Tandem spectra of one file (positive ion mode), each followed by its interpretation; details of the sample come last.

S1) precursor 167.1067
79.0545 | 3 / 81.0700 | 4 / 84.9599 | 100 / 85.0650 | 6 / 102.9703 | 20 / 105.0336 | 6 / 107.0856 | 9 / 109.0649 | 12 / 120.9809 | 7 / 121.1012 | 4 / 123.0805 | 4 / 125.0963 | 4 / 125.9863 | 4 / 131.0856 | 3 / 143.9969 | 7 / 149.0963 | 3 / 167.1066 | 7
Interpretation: Ion C10H15O2+, likely [M+H]+ of C10H14O2; structure open. Much of the strong signal is not assigned to this ion. Eluted at 1.4 min.

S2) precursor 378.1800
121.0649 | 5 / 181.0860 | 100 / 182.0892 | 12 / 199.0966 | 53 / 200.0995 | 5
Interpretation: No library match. No confident formula. Eluted at 1.4 min.

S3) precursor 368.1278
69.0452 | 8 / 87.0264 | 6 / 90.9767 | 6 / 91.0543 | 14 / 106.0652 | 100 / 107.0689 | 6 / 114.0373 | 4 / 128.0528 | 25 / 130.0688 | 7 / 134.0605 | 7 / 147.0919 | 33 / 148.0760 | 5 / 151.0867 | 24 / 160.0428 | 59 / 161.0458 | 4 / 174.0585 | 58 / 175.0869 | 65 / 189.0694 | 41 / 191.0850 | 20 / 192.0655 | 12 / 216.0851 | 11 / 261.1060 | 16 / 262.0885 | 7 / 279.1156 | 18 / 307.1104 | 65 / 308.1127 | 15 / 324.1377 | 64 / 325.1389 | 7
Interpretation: Tentatively CC1(C)SC(C(NC(=O)C(N)c2ccccc2)C(=O)O)NC1C(=O)O or a related isomer (C16H21N3O5S, [M+H]+). Likely class: Carboxylic acids and derivatives. Eluted at 1.4 min.
Candidates for C16H21N3O5S [M+H]+, with the chance of each: CC1(C)SC(C(NC(=O)C(N)c2ccccc2)C(=O)O)NC1C(=O)O (59%); not listed (41%)
Peaks: 324.1377 C15H22N3O3S+ (CO2 lost); 307.1104 C15H19N2O3S+ (CH3NO2 lost); 279.1156 C14H19N2O2S+ (C2H3NO3 lost); 262.0885 C14H16NO2S+; 261.1060 C14H17N2OS+; 192.0655 C10H10NO3+; 175.0869 C10H11N2O+; 174.0585 C7H12NO2S+; 160.0428 C6H10NO2S+; 151.0867 C8H11N2O+; 148.0760 C9H10NO+; 147.0919 C9H11N2+; 134.0605 C8H8NO+; 130.0688 C6H12NS+; 128.0528 C6H10NS+; 114.0373 C5H8NS+; 106.0652 C7H8N+; 91.0543 C7H7+; 87.0264 C4H7S+; 69.0452 C3H5N2+

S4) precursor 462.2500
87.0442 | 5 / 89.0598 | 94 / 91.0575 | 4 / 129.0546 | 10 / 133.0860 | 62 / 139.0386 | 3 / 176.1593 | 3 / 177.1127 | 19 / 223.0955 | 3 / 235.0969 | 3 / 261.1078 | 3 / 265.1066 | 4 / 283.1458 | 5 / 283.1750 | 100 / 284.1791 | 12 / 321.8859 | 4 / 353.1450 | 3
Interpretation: Tentative composition C18H40NO12+. This ion alone may not settle the call. Eluted at 1.5 min.
Peaks: 283.1750 C12H27O7+; 177.1127 C8H17O4+; 133.0860 C6H13O3+; 129.0546 C6H9O3+; 89.0598 C4H9O2+; 87.0442 C4H7O2+

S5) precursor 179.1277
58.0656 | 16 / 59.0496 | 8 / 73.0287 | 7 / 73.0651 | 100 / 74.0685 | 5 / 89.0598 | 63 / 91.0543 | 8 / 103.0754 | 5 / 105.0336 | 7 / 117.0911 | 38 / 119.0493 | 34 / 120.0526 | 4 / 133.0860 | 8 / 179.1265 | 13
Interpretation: Tentatively 2-[2-(2-Ethoxyethoxy)ethoxy]ethanol, CCOCCOCCOCCO or a related isomer (C8H18O4, [M+H]+). Eluted at 1.5 min.
Candidates for C8H18O4 [M+H]+, with the chance of each: 2-[2-(2-Ethoxyethoxy)ethoxy]ethanol, CCOCCOCCOCCO (42%); not listed (58%)
Peaks: 179.1265 precursor; 133.0860 C6H13O3+ (C2H6O lost); 117.0911 C6H13O2+ (C2H6O2 lost); 103.0754 C5H11O2+ (C3H8O2 lost); 91.0543 C7H7+ (CH12O4 lost); 89.0598 C4H9O2+ (C4H10O2 lost); 73.0651 C4H9O+; 73.0287 C3H5O2+; 59.0496 C3H7O+

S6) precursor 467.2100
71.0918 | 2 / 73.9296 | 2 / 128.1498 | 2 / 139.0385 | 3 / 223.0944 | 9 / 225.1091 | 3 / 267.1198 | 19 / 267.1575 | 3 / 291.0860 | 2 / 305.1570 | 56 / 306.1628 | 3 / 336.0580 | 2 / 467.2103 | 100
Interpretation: Ion C18H36NaO12+, likely [M+Na]+ of C18H36O12; structure open. A better scan would help confirm this. Eluted at 1.5 min.
Candidates for C18H36O12 [M+Na]+, with the chance of each: OCCOCCOCCOCCOCCOCCOC1OC(CO)C(O)C(O)C1O (in silico) (11%); not listed (89%)
Peaks: 467.2103 precursor; 305.1570 C12H26NaO7+; 225.1091 C10H18NaO4+; 139.0385 C7H7O3+

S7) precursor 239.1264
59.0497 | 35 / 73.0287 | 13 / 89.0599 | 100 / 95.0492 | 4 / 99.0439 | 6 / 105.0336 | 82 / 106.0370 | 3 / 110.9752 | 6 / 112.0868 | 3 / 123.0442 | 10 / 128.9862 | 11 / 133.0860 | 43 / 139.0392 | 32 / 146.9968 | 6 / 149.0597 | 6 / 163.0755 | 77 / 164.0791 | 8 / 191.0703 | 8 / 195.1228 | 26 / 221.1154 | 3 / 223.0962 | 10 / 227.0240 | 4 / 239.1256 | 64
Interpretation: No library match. Candidate ion formulas, none certain: C13H19O4+ (77% of fragment height). If right, neutral C13H18O4, [M+H]+. Assuming C13H19O4+: main product ions: 223.0962 C12H15O4+, 191.0703 C11H11O3+, 163.0755 C10H11O2+, 149.0597 C9H9O2+, 139.0392 C7H7O3+, 133.0860 C6H13O3+, 123.0442 C7H7O2+, 105.0336 C7H5O+, 99.0439 C5H7O2+, 89.0599 C4H9O2+, 73.0287 C3H5O2+, 59.0497 C3H7O+. Eluted at 1.5 min.

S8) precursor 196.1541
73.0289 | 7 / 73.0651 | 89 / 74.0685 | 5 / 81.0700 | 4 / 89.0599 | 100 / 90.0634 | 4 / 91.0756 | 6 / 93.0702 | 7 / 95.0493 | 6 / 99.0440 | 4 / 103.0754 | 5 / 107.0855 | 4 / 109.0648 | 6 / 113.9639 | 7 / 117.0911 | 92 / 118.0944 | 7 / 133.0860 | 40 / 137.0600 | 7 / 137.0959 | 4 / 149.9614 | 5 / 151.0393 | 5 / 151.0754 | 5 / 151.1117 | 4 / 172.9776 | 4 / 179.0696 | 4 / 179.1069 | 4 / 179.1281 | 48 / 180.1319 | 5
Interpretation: Likely 2-[2-(2-Ethoxyethoxy)ethoxy]ethanol, CCOCCOCCOCCO (C8H18O4, [M+NH4]+). Eluted at 1.5 min.
Candidates for C8H18O4 [M+NH4]+, with the chance of each: 2-[2-(2-Ethoxyethoxy)ethoxy]ethanol, CCOCCOCCOCCO (81%); not listed (19%)
Peaks: 179.1281 C8H19O4+ (NH3 lost); 133.0860 C6H13O3+ (C2H9NO lost); 117.0911 C6H13O2+ (*CCOCCOCC); 107.0855 C8H11+ (H11NO4 lost); 103.0754 C5H11O2+ (*COCCOCC); 95.0493 C6H7O+; 93.0702 C7H9+; 91.0756 C4H11O2+; 89.0599 C4H9O2+; 73.0651 C4H9O+ (*CCOCC); 73.0289 C3H5O2+

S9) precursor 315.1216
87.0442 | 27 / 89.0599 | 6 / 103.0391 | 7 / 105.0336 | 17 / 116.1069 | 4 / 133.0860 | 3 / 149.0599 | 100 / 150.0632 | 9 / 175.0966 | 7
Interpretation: Likely Diethylene glycol dibenzoate, O=C(OCCOCCOC(=O)c1ccccc1)c1ccccc1 (C18H18O5, [M+H]+). A better scan would help confirm this. Eluted at 1.5 min.
Candidates for C18H18O5 [M+H]+, with the chance of each: Diethylene glycol dibenzoate, O=C(OCCOCCOC(=O)c1ccccc1)c1ccccc1 (78%); not listed (22%)
Peaks: 149.0599 C9H9O2+ (*CCOC(=O)c1ccccc1); 105.0336 C7H5O+ benzoyl; 103.0391 C4H7O3+; 87.0442 C4H7O2+

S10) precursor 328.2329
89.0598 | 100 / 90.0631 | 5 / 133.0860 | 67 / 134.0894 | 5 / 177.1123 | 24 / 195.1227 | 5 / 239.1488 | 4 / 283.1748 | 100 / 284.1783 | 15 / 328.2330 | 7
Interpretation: Tentatively CCOCCOCCOCCOCCOCCOCCO (C14H30O7, [M+NH4]+). Likely class: Organooxygen compounds. Eluted at 1.5 min.
Candidates for C14H30O7 [M+NH4]+, with the chance of each: CCOCCOCCOCCOCCOCCOCCO (63%); not listed (37%)
Peaks: 328.2330 precursor; 283.1748 C12H27O7+ (C2H7N lost); 195.1227 C8H19O5+; 177.1123 C8H17O4+; 133.0860 C6H13O3+; 89.0598 C4H9O2+

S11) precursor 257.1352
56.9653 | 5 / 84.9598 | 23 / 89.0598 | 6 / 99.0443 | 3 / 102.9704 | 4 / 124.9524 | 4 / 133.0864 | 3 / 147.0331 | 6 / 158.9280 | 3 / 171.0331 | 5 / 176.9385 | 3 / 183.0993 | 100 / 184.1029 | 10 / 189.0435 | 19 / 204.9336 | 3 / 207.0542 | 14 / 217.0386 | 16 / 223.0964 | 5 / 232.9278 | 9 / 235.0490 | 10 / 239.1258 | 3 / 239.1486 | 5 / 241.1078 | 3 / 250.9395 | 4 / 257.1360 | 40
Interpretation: Ion C11H22NaO5+, likely [M+Na]+ of C11H22O5; structure open. A better scan would help confirm this. Eluted at 1.5 min.
Peaks: 257.1360 precursor; 183.0993 C8H16NaO3+ (C3H6O2 lost); 89.0598 C4H9O2+

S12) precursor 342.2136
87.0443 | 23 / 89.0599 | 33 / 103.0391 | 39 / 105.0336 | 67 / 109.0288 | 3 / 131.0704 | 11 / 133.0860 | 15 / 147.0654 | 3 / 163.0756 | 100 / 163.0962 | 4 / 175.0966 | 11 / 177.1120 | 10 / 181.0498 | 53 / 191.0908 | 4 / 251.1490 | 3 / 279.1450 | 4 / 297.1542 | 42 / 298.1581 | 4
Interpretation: Ion C14H32NO8+, likely [M+NH4]+ of C14H28O8; structure open. Eluted at 1.6 min.
Candidates for C14H28O8 [M+NH4]+, with the chance of each: CCOC(=O)COCCOCCOCCOCCOCCO (12%); not listed (88%)
Peaks: 297.1542 C12H25O8+ (C2H7N lost); 279.1450 C12H23O7+ (C2H9NO lost); 181.0498 C9H9O4+; 177.1120 C8H17O4+; 175.0966 C8H15O4+; 163.0962 C7H15O4+; 163.0756 C10H11O2+; 133.0860 C6H13O3+; 131.0704 C6H11O3+; 105.0336 C7H5O+; 103.0391 C4H7O3+; 89.0599 C4H9O2+; 87.0443 C4H7O2+

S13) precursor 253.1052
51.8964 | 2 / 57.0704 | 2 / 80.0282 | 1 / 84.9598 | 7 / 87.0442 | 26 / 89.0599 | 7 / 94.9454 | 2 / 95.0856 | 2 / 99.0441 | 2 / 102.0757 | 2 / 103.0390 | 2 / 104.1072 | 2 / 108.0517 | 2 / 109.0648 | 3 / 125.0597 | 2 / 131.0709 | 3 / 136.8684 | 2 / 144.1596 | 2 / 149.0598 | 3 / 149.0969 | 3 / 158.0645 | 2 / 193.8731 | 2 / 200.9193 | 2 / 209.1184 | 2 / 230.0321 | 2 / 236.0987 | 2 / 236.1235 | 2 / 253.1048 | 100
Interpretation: Tentative composition C11H18NaO5+. A better scan would help confirm this. Eluted at 1.6 min.
Peaks: 253.1048 precursor; 149.0969 C10H13O+; 149.0598 C9H9O2+; 131.0709 C6H11O3+; 125.0597 C7H9O2+; 109.0648 C7H9O+; 103.0390 C4H7O3+; 99.0441 C5H7O2+; 95.0856 C7H11+; 89.0599 C4H9O2+; 87.0442 C4H7O2+; 57.0704 C4H9+

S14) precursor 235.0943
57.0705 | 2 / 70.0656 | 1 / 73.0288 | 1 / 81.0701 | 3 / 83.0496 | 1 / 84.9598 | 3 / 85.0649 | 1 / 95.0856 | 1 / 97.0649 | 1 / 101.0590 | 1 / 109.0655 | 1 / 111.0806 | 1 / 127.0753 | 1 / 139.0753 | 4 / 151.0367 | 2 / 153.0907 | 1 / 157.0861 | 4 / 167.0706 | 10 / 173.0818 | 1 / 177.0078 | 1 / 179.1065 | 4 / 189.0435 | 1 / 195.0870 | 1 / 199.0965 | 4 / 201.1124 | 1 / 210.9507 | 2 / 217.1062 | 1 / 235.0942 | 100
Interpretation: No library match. No confident formula. Fragments with one fitting formula: 95.0856 C7H11+, 81.0701 C6H9+, 73.0288 C3H5O2+, 70.0656 C4H8N+, 57.0705 C4H9+. Eluted at 1.6 min.

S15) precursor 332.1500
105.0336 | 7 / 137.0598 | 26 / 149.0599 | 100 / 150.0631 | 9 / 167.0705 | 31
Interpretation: Tentatively Diethylene glycol dibenzoate, O=C(OCCOCCOC(=O)c1ccccc1)c1ccccc1 (C18H18O5, [M+NH4]+). Eluted at 1.6 min.
Candidates for C18H18O5 [M+NH4]+, with the chance of each: Diethylene glycol dibenzoate, O=C(OCCOCCOC(=O)c1ccccc1)c1ccccc1 (67%); not listed (33%)
Peaks: 167.0705 C9H11O3+; 149.0599 C9H9O2+; 137.0598 C8H9O2+; 105.0336 C7H5O+

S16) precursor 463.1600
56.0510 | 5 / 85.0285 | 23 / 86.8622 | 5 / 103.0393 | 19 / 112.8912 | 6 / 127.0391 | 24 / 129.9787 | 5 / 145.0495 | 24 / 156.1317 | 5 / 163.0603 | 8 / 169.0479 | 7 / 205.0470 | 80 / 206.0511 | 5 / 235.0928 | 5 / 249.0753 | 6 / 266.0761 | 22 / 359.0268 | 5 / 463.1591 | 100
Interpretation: Tentatively COc1cc(C(O)C(CO)Oc2c(OC)cc(C(O)C(O)CO)cc2OC)ccc1O (C21H28O10, [M+Na]+). A better scan would help confirm this. Eluted at 1.6 min.
Candidates for C21H28O10 [M+Na]+, with the chance of each: COc1cc(C(O)C(CO)Oc2c(OC)cc(C(O)C(O)CO)cc2OC)ccc1O (54%); not listed (46%)
Peaks: 463.1591 precursor; 235.0928 C11H16NaO4+; 205.0470 C9H10NaO4+; 169.0479 C6H10NaO4+; 163.0603 C6H11O5+; 145.0495 C6H9O4+; 127.0391 C6H7O3+; 103.0393 C4H7O3+; 85.0285 C4H5O2+

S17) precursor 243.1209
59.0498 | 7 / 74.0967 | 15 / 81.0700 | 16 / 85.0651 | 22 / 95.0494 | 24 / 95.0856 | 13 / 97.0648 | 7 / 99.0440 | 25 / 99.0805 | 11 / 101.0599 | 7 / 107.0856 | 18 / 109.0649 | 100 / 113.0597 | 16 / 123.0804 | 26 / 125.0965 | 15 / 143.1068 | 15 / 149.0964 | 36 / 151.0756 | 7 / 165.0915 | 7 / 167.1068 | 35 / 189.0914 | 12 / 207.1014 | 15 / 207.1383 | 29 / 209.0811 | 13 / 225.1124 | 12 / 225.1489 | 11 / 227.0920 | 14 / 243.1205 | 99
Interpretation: Tentative composition C12H19O5+. The call may need more than this one scan. Eluted at 1.6 min.
Peaks: 243.1205 precursor; 227.0920 C11H15O5+ (CH4 lost); 225.1124 C12H17O4+ (H2O lost); 209.0811 C11H13O4+ (CH6O lost); 207.1014 C12H15O3+ (2 H2O lost); 189.0914 C12H13O2+ (3 H2O lost); 167.1068 C10H15O2+ (C2H4O3 lost); 165.0915 C10H13O2+ (C2H6O3 lost); 151.0756 C9H11O2+ (C3H8O3 lost); 149.0964 C10H13O+ (C2H6O4 lost); 143.1068 C8H15O2+; 125.0965 C8H13O+; 123.0804 C8H11O+; 113.0597 C6H9O2+; 109.0649 C7H9O+; 107.0856 C8H11+; 101.0599 C5H9O2+; 99.0805 C6H11O+; 99.0440 C5H7O2+; 97.0648 C6H9O+; 95.0856 C7H11+; 95.0494 C6H7O+; 85.0651 C5H9O+; 81.0700 C6H9+; 59.0498 C3H7O+

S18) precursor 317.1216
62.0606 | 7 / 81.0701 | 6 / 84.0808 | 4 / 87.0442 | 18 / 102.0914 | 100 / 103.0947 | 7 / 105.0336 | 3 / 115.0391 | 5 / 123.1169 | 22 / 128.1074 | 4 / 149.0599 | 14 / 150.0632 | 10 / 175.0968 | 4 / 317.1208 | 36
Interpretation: Tentative composition C14H21O8+. A better scan would help confirm this. Eluted at 1.6 min.

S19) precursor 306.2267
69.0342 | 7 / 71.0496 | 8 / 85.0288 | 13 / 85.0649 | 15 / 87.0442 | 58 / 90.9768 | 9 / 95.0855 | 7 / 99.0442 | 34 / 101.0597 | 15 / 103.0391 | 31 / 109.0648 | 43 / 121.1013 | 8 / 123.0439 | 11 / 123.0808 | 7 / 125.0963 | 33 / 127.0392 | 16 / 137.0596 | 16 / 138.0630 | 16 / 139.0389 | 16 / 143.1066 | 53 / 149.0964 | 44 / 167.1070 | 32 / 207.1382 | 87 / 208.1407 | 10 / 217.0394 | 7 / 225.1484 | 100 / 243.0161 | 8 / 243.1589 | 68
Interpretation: Ion C15H32NO5+, likely [M+NH4]+ of C15H28O5; structure open. Eluted at 1.6 min.
Peaks: 243.1589 C13H23O4+ (C2H9NO lost); 225.1484 C13H21O3+ (C2H11NO2 lost); 207.1382 C13H19O2+ (C2H13NO3 lost); 167.1070 C10H15O2+; 149.0964 C10H13O+; 143.1066 C8H15O2+; 139.0389 C7H7O3+; 137.0596 C8H9O2+; 127.0392 C6H7O3+; 125.0963 C8H13O+; 123.0808 C8H11O+; 123.0439 C7H7O2+; 121.1013 C9H13+; 109.0648 C7H9O+; 103.0391 C4H7O3+; 101.0597 C5H9O2+; 99.0442 C5H7O2+; 95.0855 C7H11+; 87.0442 C4H7O2+; 85.0649 C5H9O+; 85.0288 C4H5O2+; 71.0496 C4H7O+; 69.0342 C4H5O+

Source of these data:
Organism: Homo sapiens
Acquired on: Q Exactive
Material: oral cavity swab
Time: day 6
Extract: ethanol-water (9:1)
Method: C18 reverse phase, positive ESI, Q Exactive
